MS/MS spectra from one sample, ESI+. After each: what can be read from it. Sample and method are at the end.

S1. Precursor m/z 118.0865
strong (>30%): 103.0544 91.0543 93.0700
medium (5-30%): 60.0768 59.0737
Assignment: Best ion formula, uncertain: C5H12NO2+. Some main peaks are unassigned, so the spectrum may be mixed. It comes off at 204 s.

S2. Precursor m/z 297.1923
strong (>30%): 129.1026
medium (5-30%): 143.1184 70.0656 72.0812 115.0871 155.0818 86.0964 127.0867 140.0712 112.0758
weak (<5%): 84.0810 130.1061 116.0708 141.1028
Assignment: Best ion formula, uncertain: C14H25N4O3+. It comes off at 62 s.
Fragment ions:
- 70.0656 C4H8N+
- 72.0812 C4H10N+
- 84.0810 C5H10N+
- 86.0964 C5H12N+
- 112.0758 C6H10NO+
- 115.0871 C5H11N2O+
- 116.0708 C5H10NO2+
- 127.0867 C6H11N2O+
- 129.1026 C6H13N2O+
- 140.0712 C7H10NO2+
- 141.1028 C7H13N2O+
- 143.1184 C7H15N2O+
- 155.0818 C7H11N2O2+

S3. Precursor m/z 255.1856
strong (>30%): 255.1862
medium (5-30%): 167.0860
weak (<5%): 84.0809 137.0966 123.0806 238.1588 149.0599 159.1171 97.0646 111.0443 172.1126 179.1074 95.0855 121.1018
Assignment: Tentatively N'-[(4-phenylphenyl)methyl]butane-1,4-diamine, NCCCCNCc1ccc(-c2ccccc2)cc1 (C17H22N2, [M+H]+). It comes off at 208 s.
Fragment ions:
- 84.0809 C5H10N+
- 95.0855 C7H11+
- 121.1018 C9H13+
- 159.1171 C12H15+ (C5H8N2 lost)
- 167.0860 C13H11+ (C4H12N2 lost)
- 172.1126 C12H14N+ (C5H9N lost)
- 238.1588 C17H20N+ (NH3 lost)
- 255.1862 precursor
Structure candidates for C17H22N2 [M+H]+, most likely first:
- N'-[(4-phenylphenyl)methyl]butane-1,4-diamine, NCCCCNCc1ccc(-c2ccccc2)cc1: 55%
- N'-(3,3-diphenylpropyl)ethane-1,2-diamine, NCCNCCC(c1ccccc1)c1ccccc1: 4%
- other: 41%

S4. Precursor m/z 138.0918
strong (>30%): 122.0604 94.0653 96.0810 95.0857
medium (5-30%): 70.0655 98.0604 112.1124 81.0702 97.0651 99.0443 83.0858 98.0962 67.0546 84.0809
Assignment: Best ion formula, uncertain: C8H12NO+. It comes off at 144 s.
Fragment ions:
- 67.0546 C5H7+ (C3H5NO lost)
- 70.0655 C4H8N+ (C4H4O lost)
- 81.0702 C6H9+ (C2H3NO lost)
- 83.0858 C6H11+ (C2HNO lost)
- 84.0809 C5H10N+ (C3H2O lost)
- 94.0653 C6H8N+ (C2H4O lost)
- 95.0857 C7H11+ (HNCO lost)
- 96.0810 C6H10N+ (C2H2O lost)
- 97.0651 C6H9O+ (C2H3N lost)
- 98.0604 C5H8NO+ (C3H4 lost)
- 122.0604 C7H8NO+ (CH4 lost)

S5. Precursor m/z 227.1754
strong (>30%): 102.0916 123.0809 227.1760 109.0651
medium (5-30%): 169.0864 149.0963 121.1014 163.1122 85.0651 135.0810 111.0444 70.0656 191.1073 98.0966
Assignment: Best ion formula, uncertain: C12H23N2O2+. It comes off at 197 s.
Fragment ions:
- 70.0656 C4H8N+
- 85.0651 C5H9O+
- 98.0966 C6H12N+
- 102.0916 C5H12NO+
- 109.0651 C7H9O+
- 111.0444 C6H7O2+
- 121.1014 C9H13+
- 123.0809 C8H11O+
- 135.0810 C9H11O+ (C3H12N2O lost)
- 149.0963 C10H13O+ (C2H10N2O lost)
- 163.1122 C11H15O+ (CH8N2O lost)
- 227.1760 precursor

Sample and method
Sample origin: Homo sapiens
Mass spectrometer: Q Exactive
Study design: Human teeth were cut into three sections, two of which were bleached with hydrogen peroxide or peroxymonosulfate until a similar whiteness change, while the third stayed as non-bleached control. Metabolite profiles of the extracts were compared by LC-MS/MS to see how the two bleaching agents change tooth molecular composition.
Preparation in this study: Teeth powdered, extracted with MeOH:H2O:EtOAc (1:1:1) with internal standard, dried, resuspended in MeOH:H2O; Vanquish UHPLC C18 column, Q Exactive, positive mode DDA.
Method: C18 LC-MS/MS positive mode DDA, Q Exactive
Material: tooth crown (enamel and dentin)
Treatment: hydrogen peroxide bleaching
Data set: phase 3 300 human teeth samples
Keywords: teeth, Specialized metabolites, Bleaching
